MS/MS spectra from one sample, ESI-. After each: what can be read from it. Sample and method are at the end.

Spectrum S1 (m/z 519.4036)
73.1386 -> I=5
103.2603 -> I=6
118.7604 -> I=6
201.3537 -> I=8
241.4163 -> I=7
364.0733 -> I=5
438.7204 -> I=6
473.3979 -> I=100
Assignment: Composition C32H55O5-; not identified further. A better scan would help confirm this. Eluted at 329 s. Energy setting: 30.
Assigned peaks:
  473.3979 = C31H53O3-

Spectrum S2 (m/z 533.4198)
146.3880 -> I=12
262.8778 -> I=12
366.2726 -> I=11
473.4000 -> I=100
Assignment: Composition C33H57O5-; not identified further. A better scan would help confirm this. Eluted at 330 s. Energy setting: 30.

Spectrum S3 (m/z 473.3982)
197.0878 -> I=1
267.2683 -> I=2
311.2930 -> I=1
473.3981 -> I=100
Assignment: Composition C31H53O3-; not identified further. A better scan would help confirm this. Eluted at 331 s. Energy setting: 30.
Chance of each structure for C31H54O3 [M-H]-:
  octadecyl 2-[(4-hydroxyphenyl)methyl]hexanoate, CCCCCCCCCCCCCCCCCCOC(=O)C(CCCC)Cc1ccc(O)cc1 (0.14)
  octadecyl 3-(3-butyl-4-hydroxyphenyl)propanoate, CCCCCCCCCCCCCCCCCCOC(=O)CCc1ccc(O)c(CCCC)c1 (0.10)
  octadecyl 3-(4-hydroxyphenyl)-4,4-dimethylpentanoate, CCCCCCCCCCCCCCCCCCOC(=O)CC(c1ccc(O)cc1)C(C)(C)C (0.10)
  octadecyl 2-[(4-hydroxyphenyl)methyl]-3,3-dimethylbutanoate, CCCCCCCCCCCCCCCCCCOC(=O)C(Cc1ccc(O)cc1)C(C)(C)C (0.10)
  octadecyl 2-(4-hydroxyphenyl)-2-methylhexanoate, CCCCCCCCCCCCCCCCCCOC(=O)C(C)(CCCC)c1ccc(O)cc1 (0.04)
  other (0.52)
Assigned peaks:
  267.2683 = C18H35O-
  311.2930 = C20H39O2-
  473.3981 = precursor

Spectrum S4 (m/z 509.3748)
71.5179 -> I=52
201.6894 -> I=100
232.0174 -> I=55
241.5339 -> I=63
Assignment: Best ion formula, uncertain: C31H54ClO3-. Another ion of the same compound would help confirm this. Much of the strong signal is not assigned to this ion. Eluted at 331 s. Energy setting: 30.

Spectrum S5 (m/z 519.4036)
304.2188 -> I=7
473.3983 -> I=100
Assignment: Composition C32H55O5-; not identified further. A better scan would help confirm this. Eluted at 331 s. Energy setting: 30.
Assigned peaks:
  473.3983 = C31H53O3-

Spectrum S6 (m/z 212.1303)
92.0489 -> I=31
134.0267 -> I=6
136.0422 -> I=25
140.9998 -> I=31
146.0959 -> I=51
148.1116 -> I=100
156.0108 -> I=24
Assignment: Neutral losses: CH2O2 + H2O to 148.1116. The spectrum may be mixed. Eluted at 332 s. Energy setting: 30.

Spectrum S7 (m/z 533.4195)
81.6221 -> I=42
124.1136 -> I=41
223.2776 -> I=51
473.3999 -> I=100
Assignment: Composition C33H57O5-; not identified further. A better scan would help confirm this. Much of the strong signal is not assigned to this ion. Eluted at 333 s. Energy setting: 30.

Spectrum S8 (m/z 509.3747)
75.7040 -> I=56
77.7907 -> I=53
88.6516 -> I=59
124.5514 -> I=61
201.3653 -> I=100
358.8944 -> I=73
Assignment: Best ion formula, uncertain: C31H54ClO3-. Another ion of the same compound would help confirm this. Much of the strong signal is not assigned to this ion. Eluted at 334 s. Energy setting: 30.

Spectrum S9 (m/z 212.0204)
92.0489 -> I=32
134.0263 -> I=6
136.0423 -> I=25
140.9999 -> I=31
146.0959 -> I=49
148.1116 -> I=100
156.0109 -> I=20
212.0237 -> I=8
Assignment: Unassigned. The spectrum may be mixed. Eluted at 334 s. Energy setting: 30.

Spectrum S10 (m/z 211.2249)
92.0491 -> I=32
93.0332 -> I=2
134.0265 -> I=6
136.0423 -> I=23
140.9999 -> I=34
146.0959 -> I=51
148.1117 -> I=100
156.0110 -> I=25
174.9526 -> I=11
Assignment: Unknown. Eluted at 336 s. Energy setting: 30.

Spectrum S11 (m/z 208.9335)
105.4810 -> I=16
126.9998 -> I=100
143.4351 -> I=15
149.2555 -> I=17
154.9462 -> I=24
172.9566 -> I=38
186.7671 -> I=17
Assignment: Likely inorganic or metal-containing ion. A better scan would help confirm this. Eluted at 340 s. Energy setting: 30.

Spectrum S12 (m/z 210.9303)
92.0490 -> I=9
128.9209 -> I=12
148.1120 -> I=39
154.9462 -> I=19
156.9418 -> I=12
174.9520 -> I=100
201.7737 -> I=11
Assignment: Likely inorganic or metal-containing ion. Eluted at 343 s. Energy setting: 30.

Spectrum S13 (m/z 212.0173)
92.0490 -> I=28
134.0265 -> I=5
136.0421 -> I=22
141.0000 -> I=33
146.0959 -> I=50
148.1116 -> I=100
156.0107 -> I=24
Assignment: Unknown. The spectrum may be mixed. Eluted at 344 s. Energy setting: 30.

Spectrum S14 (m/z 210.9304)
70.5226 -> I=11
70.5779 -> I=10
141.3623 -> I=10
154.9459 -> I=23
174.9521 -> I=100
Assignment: Likely inorganic or metal-containing ion. Eluted at 348 s. Energy setting: 30.

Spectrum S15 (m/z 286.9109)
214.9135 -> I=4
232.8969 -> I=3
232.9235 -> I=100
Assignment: Likely inorganic or metal-containing ion. A better scan would help confirm this. Eluted at 349 s. Energy setting: 30.

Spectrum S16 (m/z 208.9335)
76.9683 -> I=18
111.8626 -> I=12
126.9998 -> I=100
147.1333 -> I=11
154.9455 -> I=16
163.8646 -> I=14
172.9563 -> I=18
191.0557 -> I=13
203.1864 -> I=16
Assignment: Likely inorganic or metal-containing ion. A better scan would help confirm this. Eluted at 350 s. Energy setting: 30.

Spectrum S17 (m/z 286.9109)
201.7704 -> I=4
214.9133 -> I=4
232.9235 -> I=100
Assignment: Likely inorganic or metal-containing ion. A better scan would help confirm this. Eluted at 355 s. Energy setting: 30.

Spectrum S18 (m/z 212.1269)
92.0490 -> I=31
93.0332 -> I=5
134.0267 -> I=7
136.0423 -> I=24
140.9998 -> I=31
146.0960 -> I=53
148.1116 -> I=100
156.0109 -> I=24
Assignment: No annotation. The spectrum may be mixed. Eluted at 356 s. Energy setting: 30.

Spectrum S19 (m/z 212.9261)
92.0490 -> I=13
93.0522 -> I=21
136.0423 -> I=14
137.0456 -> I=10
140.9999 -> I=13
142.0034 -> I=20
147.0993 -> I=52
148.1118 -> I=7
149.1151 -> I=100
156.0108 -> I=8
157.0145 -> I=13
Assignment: Unknown. The spectrum may be mixed. Eluted at 356 s. Energy setting: 30.

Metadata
Organism: Homo sapiens
Acquired on: Thermo Q Exactive Plus Orbitrap
Preparation in this study: 20 uL jejunum supernatant, biphasic liquid-liquid extraction; HILIC and CSH LC-MS/MS in positive and negative modes on Q Exactive Plus; MS-DIAL processing.
This injection: material: jejunum lumen supernatant; time: time point 2; method: CSH, negative mode; factor: Time point 2
Title: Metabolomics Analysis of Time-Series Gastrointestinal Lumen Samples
